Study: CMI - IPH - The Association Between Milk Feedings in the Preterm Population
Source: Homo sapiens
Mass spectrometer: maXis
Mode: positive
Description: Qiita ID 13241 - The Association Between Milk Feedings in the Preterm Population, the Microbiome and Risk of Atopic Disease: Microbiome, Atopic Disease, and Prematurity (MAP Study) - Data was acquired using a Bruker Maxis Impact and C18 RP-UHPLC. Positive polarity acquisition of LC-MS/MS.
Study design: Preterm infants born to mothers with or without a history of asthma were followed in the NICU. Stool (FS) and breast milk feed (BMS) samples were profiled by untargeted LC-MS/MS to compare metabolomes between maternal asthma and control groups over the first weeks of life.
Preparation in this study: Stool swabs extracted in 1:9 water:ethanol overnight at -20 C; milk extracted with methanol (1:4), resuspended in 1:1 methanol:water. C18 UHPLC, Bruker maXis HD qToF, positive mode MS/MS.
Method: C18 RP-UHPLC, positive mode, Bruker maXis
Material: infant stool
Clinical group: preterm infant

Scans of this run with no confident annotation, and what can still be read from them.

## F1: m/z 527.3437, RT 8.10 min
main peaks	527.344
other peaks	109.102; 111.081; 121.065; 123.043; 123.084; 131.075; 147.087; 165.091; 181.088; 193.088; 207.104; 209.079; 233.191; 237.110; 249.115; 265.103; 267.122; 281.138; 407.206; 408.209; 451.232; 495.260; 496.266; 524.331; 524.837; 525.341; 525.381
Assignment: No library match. No formula scored well. Small ions: 109.102 C8H13+.

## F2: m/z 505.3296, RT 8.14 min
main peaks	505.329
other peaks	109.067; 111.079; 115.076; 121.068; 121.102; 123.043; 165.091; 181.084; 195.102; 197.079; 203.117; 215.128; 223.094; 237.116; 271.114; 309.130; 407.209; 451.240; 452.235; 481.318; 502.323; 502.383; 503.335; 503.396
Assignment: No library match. No formula scored well. Small ions: 121.102 C9H13+, 115.076 C6H11O2+.

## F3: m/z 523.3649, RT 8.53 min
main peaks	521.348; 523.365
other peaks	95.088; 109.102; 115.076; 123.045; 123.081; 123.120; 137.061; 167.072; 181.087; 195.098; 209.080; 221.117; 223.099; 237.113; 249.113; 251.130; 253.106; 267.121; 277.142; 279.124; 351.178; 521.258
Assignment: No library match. No formula scored well. Small ions: 123.081 C8H11O+, 115.076 C6H11O2+, 109.102 C8H13+.
